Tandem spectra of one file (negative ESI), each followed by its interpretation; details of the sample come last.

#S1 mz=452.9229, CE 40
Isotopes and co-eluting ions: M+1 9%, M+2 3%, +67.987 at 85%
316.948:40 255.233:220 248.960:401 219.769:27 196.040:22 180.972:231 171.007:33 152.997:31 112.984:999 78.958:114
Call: Reads as inorganic or metal-containing ion. Confidence 0.80. Elutes at 568 s.

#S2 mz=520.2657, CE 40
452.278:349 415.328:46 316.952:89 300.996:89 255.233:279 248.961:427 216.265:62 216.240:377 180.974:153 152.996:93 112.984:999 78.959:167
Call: Ion formula probably C22H44NNaO9P-. Another ion of the same compound would help confirm this. The spectrum may be mixed. Elutes at 568 s.

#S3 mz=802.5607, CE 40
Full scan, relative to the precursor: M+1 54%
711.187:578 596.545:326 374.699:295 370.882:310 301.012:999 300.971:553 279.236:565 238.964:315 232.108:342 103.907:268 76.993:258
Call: Ion formula probably C43H81NO10P-. Much of the strong signal is not assigned to this ion. Elutes at 565 s.

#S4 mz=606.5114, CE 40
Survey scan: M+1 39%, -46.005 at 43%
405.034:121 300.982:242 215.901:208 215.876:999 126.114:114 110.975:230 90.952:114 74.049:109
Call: Reads as inorganic or metal-containing ion. Confidence 0.65. Elutes at 565 s.

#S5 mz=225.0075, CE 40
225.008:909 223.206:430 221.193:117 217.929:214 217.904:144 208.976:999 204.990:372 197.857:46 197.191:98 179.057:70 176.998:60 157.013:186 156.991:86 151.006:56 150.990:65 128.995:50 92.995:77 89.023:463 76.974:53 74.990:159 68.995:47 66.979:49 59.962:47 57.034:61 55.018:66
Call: Unknown. The spectrum may be mixed. Elutes at 567 s.

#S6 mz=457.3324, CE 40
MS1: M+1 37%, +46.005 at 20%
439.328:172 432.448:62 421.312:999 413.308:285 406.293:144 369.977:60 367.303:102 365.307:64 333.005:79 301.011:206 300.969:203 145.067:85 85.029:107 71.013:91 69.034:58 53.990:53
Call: Unassigned. Elutes at 564 s.

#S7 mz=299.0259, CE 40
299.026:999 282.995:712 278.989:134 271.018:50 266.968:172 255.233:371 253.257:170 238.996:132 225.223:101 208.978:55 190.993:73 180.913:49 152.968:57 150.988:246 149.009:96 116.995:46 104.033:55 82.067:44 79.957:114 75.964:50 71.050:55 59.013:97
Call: No confident match or formula. The spectrum may be mixed. Elutes at 566 s.

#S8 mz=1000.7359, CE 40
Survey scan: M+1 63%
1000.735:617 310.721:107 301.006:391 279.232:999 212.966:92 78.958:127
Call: C59H103NO9P-; most likely C59H104NO9P as [M-H]-. No structure assigned. Confidence 0.72. Elutes at 568 s.
Chance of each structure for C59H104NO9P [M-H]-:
- CCCCCC=CCC=CCC=CCC=CCCCC(=O)NCCOP(=O)(O)OCC(COC(=O)CCCCCCCCCCCCCCC)OC(=O)CCCCCCCC=CCC=CCCCCC: 18%
- CCCCCC=CCC=CCC=CCCCCC(=O)NCCOP(=O)(O)OCC(COC(=O)CCCCCCCC=CCC=CCCCCC)OC(=O)CCCCCCCC=CCCCCCCCC: 4%
- other: 78%

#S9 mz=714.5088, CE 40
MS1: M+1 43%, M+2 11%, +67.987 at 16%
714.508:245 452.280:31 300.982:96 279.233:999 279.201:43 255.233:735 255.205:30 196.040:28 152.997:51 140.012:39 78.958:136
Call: Composition C39H73NO8P-; not identified further. This scan alone may not settle the call. Elutes at 568 s.

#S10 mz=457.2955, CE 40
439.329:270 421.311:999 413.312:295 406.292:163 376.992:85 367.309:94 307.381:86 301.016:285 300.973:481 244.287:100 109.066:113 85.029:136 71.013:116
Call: Unknown. The spectrum may be mixed. Elutes at 565 s.

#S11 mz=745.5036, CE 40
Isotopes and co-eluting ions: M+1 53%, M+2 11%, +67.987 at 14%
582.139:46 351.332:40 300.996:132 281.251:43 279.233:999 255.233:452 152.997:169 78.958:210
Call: Composition C40H74O10P-; not identified further. Elutes at 567 s.

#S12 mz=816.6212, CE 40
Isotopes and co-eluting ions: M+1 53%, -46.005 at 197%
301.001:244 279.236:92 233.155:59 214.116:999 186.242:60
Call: Ion formula probably C45H86NO11-. Another ion of the same compound would help confirm this. Much of the strong signal is not assigned to this ion. Elutes at 564 s.

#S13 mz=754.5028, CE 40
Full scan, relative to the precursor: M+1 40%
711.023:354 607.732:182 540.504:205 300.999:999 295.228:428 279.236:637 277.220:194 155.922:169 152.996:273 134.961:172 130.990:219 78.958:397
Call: Ion formula probably C41H73NO9P-. This scan alone may not settle the call. Elutes at 564 s.

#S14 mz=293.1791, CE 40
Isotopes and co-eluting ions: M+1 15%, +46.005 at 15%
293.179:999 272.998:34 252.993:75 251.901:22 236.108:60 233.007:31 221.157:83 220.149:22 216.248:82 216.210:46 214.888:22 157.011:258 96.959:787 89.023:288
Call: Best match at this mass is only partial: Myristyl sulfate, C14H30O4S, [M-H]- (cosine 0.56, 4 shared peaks). Candidate ion formulas, none certain: C14H29O4S- 0.62. Top candidate: [M-H]- of C14H30O4S. Elutes at 569 s.

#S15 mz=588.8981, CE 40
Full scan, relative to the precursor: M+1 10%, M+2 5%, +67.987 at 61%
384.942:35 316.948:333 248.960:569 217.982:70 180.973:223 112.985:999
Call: Reads as inorganic or metal-containing ion. Confidence 0.80. Elutes at 568 s.

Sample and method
Sample origin: Triticum aestivum
Instrument: Thermo Q Exactive HF-X Orbitrap
Preparation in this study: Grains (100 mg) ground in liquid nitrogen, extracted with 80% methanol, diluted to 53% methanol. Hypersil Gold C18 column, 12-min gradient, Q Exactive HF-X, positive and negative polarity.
This injection: method: negative polarity, C18; strain: Zhengmai 7698; material: grain; extract: 80% methanol; chromatography: Reversed phase; Thermo Hypersil GOLD C18 (100 x 2.1mm, 1.9um)
Data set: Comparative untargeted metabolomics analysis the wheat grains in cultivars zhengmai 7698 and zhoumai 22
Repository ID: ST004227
